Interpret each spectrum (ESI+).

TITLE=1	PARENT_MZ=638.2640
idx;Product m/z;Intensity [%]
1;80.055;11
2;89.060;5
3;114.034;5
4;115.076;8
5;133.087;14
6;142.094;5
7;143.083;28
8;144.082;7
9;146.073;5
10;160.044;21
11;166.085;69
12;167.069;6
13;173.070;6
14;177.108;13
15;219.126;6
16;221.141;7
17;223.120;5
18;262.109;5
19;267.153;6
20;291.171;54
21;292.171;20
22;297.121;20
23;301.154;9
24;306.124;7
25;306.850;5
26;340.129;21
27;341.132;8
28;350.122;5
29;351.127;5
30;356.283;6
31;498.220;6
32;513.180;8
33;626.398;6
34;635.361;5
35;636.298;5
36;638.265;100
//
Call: Low-mass fragments fit 115.076 C6H11O2+, 89.060 C4H9O2+. Retention time: 4.3 min.

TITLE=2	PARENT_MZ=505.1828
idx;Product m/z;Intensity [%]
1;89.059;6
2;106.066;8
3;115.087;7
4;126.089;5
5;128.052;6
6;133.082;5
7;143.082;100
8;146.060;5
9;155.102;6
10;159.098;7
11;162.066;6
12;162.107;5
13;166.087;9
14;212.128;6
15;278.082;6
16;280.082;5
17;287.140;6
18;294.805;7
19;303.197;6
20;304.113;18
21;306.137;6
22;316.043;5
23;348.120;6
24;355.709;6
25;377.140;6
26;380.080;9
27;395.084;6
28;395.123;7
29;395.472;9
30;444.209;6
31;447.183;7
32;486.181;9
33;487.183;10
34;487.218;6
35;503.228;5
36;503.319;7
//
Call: Low-mass fragments fit 115.087 C5H11N2O+, 89.059 C4H9O2+. Retention time: 4.4 min.

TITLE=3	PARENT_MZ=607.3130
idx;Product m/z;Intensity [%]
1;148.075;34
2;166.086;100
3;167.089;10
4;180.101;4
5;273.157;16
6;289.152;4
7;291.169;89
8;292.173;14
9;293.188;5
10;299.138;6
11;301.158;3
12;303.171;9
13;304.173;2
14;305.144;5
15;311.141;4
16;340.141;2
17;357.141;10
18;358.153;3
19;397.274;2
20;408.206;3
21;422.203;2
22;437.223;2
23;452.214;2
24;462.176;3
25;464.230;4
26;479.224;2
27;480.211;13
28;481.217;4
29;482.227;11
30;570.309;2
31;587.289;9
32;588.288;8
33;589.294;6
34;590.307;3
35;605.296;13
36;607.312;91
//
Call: Ion formula probably C33H43N4O7+. Retention time: 4.3 min.

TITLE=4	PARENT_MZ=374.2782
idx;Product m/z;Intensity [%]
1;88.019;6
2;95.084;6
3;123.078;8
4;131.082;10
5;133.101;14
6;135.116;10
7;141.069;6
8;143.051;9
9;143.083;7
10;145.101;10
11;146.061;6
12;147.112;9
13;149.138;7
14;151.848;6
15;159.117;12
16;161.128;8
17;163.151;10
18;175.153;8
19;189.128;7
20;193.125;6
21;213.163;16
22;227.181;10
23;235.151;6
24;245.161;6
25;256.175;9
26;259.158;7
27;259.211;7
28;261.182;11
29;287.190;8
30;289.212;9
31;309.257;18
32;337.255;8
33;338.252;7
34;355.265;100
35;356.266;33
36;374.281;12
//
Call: Low-mass fragments fit 159.117 C12H15+, 147.112 C6H15N2O2+, 145.101 C11H13+, 141.069 C11H9+, 135.116 C10H15+, 133.101 C10H13+. Retention time: 4.3 min.

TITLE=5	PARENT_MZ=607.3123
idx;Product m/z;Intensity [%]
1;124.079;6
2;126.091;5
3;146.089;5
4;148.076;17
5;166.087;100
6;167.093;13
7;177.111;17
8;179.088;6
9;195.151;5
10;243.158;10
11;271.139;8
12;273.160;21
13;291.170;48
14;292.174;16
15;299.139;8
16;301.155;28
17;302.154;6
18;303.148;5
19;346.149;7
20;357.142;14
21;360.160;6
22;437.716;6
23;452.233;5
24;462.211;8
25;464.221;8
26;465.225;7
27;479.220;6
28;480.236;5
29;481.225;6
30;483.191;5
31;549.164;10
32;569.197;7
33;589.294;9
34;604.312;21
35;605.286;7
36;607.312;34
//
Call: Ion formula probably C33H43N4O7+. This scan alone may not settle the call. Retention time: 4.3 min.

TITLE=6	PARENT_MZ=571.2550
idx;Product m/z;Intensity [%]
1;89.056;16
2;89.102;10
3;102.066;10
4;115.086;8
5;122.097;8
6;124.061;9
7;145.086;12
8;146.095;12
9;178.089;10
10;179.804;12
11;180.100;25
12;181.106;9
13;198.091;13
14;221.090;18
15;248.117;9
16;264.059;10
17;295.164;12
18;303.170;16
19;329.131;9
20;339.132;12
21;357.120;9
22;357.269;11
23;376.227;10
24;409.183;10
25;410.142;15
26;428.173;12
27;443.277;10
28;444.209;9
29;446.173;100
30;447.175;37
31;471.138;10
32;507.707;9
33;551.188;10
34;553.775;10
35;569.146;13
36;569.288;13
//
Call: Low-mass fragments fit 146.095 C10H12N+, 145.086 C7H13O3+, 122.097 C8H12N+, 115.086 C5H11N2O+. Retention time: 4.4 min.

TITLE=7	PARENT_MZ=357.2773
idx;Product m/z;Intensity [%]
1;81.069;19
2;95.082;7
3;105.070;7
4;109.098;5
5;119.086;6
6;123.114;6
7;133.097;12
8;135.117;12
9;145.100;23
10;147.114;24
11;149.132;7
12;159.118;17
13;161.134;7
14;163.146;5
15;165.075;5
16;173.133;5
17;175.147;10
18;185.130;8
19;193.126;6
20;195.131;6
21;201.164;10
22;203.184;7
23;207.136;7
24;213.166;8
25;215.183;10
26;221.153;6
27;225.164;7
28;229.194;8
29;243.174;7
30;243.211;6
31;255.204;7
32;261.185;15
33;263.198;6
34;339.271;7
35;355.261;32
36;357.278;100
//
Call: Fragment formulas: 261.185 C17H25O2+, 201.164 C15H21+, 159.118 C12H15+, 145.100 C11H13+, 135.117 C10H15+, 81.069 C6H9+. Ion formula C24H37O2+; adduct and structure open. Retention time: 4.3 min.

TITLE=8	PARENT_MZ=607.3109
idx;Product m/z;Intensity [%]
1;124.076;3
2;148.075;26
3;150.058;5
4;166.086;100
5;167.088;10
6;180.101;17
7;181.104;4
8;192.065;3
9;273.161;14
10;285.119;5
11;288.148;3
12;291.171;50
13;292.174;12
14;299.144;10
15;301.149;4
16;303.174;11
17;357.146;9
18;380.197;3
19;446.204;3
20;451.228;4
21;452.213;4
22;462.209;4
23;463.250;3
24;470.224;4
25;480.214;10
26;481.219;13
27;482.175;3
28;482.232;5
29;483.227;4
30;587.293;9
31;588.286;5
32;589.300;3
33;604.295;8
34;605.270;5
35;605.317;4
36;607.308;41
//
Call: Peaks explained: 291.171 C16H23N2O3+, 166.086 C9H12NO2+. C33H43N4O7+; most likely C33H42N4O7 as [M+H]+. No structure assigned. Retention time: 4.3 min.

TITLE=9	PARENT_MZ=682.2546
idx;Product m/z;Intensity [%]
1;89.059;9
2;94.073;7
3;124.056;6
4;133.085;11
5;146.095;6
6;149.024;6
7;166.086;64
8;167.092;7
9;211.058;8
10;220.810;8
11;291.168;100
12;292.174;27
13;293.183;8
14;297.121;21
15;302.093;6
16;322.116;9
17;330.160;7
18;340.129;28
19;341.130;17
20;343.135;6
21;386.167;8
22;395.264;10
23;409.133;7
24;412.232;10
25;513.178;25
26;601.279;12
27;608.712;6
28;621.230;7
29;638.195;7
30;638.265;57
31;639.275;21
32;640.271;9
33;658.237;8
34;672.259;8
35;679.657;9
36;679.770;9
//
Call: Precursor loses CO2 to 638.265. Low-mass fragments fit 89.059 C4H9O2+. Retention time: 4.4 min.

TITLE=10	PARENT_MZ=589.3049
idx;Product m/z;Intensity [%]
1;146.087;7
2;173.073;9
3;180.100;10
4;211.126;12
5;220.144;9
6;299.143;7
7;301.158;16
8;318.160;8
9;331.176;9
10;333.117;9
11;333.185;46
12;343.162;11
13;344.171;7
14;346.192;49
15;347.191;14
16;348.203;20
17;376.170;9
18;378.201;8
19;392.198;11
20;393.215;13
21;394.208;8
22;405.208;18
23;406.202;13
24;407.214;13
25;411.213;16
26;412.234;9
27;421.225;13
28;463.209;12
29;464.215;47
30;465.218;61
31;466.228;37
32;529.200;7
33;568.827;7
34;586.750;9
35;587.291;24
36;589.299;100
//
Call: Ion formula probably C33H41N4O6+. This scan alone may not settle the call. Retention time: 4.3 min.

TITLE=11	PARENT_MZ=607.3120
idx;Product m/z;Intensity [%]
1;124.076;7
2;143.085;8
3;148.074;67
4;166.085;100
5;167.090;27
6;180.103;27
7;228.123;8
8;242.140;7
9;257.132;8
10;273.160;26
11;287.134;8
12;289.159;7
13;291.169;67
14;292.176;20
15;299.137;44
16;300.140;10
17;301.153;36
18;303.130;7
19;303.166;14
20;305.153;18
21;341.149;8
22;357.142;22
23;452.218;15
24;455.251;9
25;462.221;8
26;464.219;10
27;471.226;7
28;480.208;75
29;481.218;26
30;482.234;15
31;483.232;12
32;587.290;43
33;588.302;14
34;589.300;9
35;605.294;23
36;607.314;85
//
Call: Peaks explained: 299.137 C17H19N2O3+, 291.169 C16H23N2O3+, 166.085 C9H12NO2+, 148.074 C9H10NO+. C33H43N4O7+; most likely C33H42N4O7 as [M+H]+. No structure assigned. Retention time: 4.4 min.

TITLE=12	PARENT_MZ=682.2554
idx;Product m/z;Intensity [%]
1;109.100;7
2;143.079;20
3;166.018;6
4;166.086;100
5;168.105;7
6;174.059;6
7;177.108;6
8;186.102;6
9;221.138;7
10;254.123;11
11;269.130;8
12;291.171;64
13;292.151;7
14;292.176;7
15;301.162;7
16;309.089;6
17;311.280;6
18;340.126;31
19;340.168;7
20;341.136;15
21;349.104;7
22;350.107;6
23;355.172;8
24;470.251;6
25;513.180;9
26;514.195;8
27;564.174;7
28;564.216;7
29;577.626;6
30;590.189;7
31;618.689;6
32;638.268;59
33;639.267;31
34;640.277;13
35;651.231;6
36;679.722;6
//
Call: Fragments: 513.180 C20H33O15+, 355.172 C18H27O7+, 341.136 C20H21O5+, 269.130 C21H17+, 254.123 C9H20NO7+, 166.086 C9H12NO2+. Ion formula probably C28H44NO18+. Retention time: 4.4 min.

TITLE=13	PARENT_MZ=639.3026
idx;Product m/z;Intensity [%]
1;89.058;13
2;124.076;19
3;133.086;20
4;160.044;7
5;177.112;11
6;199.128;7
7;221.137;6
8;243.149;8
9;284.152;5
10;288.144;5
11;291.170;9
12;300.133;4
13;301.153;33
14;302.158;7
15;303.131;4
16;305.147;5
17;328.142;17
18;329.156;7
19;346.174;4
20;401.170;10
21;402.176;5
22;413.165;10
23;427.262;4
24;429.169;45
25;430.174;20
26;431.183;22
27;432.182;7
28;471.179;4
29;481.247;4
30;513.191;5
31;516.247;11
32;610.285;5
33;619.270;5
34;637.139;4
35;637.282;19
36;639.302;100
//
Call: Low-mass fragments fit 133.086 C6H13O3+, 124.076 C7H10NO+. Retention time: 4.4 min.

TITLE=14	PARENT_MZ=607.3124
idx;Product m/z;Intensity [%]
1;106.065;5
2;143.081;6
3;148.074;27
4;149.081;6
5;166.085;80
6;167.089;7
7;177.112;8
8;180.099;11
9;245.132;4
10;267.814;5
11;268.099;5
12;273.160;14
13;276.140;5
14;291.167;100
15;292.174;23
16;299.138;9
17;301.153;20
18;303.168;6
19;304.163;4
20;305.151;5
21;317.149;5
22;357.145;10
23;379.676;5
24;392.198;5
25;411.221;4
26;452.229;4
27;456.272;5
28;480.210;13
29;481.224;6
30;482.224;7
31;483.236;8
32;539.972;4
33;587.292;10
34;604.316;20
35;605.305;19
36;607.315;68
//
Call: Assigned ions: 301.153 C17H21N2O3+, 292.174 C13H26NO6+, 273.160 C16H21N2O2+, 166.085 C9H12NO2+. C33H43N4O7+; most likely C33H42N4O7 as [M+H]+. No structure assigned. Retention time: 4.3 min.

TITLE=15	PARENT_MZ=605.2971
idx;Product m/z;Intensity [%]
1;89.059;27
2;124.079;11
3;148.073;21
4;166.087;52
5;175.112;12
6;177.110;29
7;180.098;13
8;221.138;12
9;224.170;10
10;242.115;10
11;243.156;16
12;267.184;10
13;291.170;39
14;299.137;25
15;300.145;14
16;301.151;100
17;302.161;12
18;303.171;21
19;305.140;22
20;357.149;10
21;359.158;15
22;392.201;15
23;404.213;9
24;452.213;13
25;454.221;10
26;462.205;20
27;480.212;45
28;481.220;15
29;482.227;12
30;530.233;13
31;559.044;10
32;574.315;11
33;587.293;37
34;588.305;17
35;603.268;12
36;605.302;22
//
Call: Ion formula probably C33H41N4O7+. Retention time: 4.4 min.

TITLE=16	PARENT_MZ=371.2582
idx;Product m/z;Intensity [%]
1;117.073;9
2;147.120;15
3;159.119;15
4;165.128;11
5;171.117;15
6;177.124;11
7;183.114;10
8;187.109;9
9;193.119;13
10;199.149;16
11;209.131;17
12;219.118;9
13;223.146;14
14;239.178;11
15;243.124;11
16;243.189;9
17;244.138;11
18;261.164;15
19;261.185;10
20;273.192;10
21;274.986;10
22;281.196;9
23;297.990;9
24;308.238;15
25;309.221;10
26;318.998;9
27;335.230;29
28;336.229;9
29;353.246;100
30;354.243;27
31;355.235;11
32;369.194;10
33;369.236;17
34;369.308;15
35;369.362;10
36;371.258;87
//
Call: Precursor loses H2O to 353.246. Main product ions: 353.246 C24H33O2+, 239.178 C18H23+, 223.146 C17H19+, 209.131 C16H17+, 171.117 C13H15+, 165.128 C11H17O+. Ion formula C24H35O3+; adduct and structure open. Retention time: 4.5 min.

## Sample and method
Organism or sample type: Homo sapiens
Mass spectrometer: maXis
Study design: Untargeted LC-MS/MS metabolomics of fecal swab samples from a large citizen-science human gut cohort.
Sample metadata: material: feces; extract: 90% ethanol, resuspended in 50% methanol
Data set: AmericanGut3K dataset
Tags: Fecal
Accession: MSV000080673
